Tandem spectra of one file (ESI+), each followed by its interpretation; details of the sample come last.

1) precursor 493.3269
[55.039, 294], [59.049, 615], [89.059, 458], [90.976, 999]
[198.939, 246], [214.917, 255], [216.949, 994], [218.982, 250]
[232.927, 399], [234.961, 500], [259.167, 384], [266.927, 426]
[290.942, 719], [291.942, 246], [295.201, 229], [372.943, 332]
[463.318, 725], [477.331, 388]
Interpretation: Losses from the precursor: CH2O to 463.318. Small ions: 89.059 C4H9O2+, 59.049 C3H7O+. Often a marker: 89.059 (polyethylene glycol unit); isomers are possible. Retention 5.9 min.

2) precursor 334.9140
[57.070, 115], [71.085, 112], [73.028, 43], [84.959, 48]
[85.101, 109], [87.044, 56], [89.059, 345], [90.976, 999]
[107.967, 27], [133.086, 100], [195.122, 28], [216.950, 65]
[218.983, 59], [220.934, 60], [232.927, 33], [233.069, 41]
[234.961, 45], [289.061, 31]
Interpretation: Small ions: 133.086 C6H13O3+, 89.059 C4H9O2+, 87.044 C4H7O2+, 85.101 C6H13+, 71.085 C5H11+, 57.070 C4H9+. Often a marker: 89.059 (polyethylene glycol unit); isomers are possible. Retention 5.9 min.

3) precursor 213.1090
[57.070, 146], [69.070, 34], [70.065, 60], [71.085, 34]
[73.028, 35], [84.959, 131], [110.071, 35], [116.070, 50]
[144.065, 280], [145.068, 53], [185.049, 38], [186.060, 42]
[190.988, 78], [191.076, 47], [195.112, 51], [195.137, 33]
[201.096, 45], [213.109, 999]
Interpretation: Small ions: 144.065 C6H10NO3+, 110.071 C5H8N3+, 73.028 C3H5O2+, 71.085 C5H11+, 70.065 C4H8N+, 69.070 C5H9+, 57.070 C4H9+. Often a marker: 70.065 (proline immonium); isomers are possible. Retention 5.9 min.

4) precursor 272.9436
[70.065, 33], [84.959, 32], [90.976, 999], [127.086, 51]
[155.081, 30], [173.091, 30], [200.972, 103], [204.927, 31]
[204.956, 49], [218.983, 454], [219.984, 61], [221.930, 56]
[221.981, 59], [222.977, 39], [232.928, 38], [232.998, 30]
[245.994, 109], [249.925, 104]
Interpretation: Reads as inorganic or metal-containing ion. Retention 5.8 min.

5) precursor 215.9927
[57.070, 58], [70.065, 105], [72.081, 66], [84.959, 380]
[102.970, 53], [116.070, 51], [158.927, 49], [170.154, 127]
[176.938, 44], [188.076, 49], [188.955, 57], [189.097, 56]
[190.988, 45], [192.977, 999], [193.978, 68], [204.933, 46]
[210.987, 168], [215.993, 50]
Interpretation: Reads as inorganic or metal-containing ion. Retention 5.9 min.

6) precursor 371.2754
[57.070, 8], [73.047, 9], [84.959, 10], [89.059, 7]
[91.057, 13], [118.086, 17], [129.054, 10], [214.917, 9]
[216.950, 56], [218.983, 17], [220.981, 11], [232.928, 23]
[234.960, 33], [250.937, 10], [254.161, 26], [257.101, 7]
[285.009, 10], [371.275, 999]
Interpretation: Small ions: 129.054 C6H9O3+, 118.086 C5H12NO2+, 89.059 C4H9O2+, 57.070 C4H9+. Retention 5.8 min.

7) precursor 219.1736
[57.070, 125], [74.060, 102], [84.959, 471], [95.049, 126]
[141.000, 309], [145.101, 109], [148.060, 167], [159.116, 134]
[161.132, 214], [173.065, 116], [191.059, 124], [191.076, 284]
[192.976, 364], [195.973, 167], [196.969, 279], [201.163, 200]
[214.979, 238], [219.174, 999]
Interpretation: Losses from the precursor: H2O to 201.163. Small ions: 161.132 C12H17+, 159.116 C12H15+, 145.101 C11H13+, 95.049 C6H7O+, 57.070 C4H9+. Retention 5.9 min.

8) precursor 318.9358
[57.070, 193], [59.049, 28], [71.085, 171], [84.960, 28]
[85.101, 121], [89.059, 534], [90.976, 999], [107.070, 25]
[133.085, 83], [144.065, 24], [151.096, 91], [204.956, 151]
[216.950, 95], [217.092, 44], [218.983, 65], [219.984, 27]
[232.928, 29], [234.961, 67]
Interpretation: Small ions: 89.059 C4H9O2+, 85.101 C6H13+, 71.085 C5H11+, 57.070 C4H9+. Often a marker: 89.059 (polyethylene glycol unit); isomers are possible. Retention 5.9 min.

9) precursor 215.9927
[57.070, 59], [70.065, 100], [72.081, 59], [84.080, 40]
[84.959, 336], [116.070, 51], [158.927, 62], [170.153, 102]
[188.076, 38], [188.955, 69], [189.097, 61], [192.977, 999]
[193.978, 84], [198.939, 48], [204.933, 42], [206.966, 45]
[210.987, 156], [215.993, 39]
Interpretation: Reads as inorganic or metal-containing ion. Retention 5.9 min.

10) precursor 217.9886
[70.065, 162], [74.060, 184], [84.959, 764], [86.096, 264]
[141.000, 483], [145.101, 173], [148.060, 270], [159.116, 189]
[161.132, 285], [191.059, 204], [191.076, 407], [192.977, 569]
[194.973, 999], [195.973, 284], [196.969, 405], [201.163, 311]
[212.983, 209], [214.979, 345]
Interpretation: Not annotated. Retention 5.8 min.

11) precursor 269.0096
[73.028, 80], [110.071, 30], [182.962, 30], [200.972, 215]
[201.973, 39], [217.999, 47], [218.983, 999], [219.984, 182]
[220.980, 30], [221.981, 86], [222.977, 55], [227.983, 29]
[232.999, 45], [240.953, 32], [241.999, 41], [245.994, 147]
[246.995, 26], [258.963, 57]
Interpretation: Reads as iron adduct ion (FeC7H16NO4Cl+). Retention 5.8 min.

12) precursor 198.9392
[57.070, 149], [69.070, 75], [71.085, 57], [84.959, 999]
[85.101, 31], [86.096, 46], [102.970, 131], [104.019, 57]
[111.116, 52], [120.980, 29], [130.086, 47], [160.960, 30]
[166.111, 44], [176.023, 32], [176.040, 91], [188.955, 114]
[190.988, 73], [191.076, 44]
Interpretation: Reads as calcium adduct ion (CaCH3O9+). Retention 5.8 min.

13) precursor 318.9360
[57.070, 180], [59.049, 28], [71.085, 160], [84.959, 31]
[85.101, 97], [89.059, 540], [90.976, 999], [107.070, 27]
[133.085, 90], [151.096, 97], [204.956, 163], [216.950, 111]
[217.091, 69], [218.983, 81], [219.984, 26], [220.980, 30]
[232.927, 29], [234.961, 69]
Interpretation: Small ions: 89.059 C4H9O2+, 85.101 C6H13+, 71.085 C5H11+, 57.070 C4H9+. Often a marker: 89.059 (polyethylene glycol unit); isomers are possible. Retention 5.9 min.

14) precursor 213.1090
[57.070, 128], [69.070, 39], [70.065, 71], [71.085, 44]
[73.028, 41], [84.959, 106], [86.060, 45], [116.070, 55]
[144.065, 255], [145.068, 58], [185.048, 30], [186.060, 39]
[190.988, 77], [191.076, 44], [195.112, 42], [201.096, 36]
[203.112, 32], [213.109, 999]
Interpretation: Small ions: 144.065 C6H10NO3+, 73.028 C3H5O2+, 71.085 C5H11+, 70.065 C4H8N+, 69.070 C5H9+, 57.070 C4H9+. Often a marker: 70.065 (proline immonium); isomers are possible. Retention 5.9 min.

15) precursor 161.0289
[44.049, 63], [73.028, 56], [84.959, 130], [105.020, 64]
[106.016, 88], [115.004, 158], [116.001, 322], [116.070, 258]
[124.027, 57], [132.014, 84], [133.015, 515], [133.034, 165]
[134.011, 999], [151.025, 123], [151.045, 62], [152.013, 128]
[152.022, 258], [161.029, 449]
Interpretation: Losses from the precursor: CO to 133.034. Retention 5.9 min.

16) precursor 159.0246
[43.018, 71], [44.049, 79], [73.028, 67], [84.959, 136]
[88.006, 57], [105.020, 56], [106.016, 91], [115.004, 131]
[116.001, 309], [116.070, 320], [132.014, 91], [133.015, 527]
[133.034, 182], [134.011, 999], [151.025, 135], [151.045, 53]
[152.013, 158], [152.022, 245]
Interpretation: Small ions: 73.028 C3H5O2+, 43.018 C2H3O+. Retention 5.9 min.

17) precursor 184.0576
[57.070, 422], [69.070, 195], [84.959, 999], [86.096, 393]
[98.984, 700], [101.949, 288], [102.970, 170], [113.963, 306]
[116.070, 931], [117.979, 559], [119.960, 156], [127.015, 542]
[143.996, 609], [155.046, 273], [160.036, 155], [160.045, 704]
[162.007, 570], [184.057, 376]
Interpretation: Best ion formula, uncertain: C6H11NNaO4+. Much of the strong signal is not assigned to this ion. Retention 5.9 min.

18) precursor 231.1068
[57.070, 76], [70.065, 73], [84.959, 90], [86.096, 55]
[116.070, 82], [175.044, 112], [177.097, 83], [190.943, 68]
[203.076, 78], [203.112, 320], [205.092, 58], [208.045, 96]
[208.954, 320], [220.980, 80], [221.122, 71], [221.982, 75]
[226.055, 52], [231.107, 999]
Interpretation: Losses from the precursor: CO to 203.112, C2H4 to 203.076, C4H8 to 175.044. Small ions: 116.070 C5H10NO2+, 70.065 C4H8N+. Often a marker: 70.065 (proline immonium); isomers are possible. Retention 5.9 min.

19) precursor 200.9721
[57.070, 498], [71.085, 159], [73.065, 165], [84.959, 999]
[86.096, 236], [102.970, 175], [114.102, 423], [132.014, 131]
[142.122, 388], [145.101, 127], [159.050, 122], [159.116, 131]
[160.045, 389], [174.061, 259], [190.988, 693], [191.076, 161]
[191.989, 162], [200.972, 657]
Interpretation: No annotation. Retention 5.9 min.

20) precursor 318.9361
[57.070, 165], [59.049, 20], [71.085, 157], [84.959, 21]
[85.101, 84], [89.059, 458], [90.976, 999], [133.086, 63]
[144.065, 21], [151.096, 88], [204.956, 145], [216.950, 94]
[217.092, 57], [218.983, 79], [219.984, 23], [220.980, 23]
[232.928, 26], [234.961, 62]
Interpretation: Small ions: 89.059 C4H9O2+, 85.101 C6H13+, 71.085 C5H11+, 57.070 C4H9+. Often a marker: 89.059 (polyethylene glycol unit); isomers are possible. Retention 5.8 min.

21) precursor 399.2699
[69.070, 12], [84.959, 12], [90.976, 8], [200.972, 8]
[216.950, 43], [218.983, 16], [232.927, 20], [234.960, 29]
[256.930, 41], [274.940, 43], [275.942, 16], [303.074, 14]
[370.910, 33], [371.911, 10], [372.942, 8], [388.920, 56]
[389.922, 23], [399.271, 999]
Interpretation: Small ions: 69.070 C5H9+. Retention 5.9 min.

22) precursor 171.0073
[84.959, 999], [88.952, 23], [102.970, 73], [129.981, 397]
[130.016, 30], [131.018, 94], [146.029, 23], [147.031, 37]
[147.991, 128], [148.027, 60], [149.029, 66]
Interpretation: Reads as calcium adduct ion (CaC4H7N2O3+). Retention 5.9 min.

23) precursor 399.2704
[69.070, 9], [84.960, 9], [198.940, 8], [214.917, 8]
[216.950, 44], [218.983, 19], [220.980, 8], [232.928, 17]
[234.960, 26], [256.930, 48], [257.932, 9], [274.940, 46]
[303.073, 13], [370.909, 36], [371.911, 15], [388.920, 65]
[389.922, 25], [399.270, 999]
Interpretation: Small ions: 69.070 C5H9+. Retention 5.9 min.

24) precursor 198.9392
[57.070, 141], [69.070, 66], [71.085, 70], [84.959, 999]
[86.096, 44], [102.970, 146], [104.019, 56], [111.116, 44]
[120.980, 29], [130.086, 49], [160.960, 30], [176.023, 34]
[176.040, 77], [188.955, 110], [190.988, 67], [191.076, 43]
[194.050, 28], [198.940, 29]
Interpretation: Reads as calcium adduct ion (CaCH3O9+). Retention 5.9 min.

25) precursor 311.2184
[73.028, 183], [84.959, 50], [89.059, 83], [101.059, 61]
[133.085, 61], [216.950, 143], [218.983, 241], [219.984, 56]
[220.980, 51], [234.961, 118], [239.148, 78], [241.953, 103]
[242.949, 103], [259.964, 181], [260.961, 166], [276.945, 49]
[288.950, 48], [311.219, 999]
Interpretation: Small ions: 133.085 C6H13O3+, 101.059 C5H9O2+, 89.059 C4H9O2+, 73.028 C3H5O2+. Often a marker: 133.085 (polyethylene glycol unit), 89.059 (polyethylene glycol unit); isomers are possible. Retention 5.8 min.

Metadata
Species: Archangium primigenium
Mass spectrometer: Orbitrap Fusion
This injection: method: Orbitrap Fusion
Project: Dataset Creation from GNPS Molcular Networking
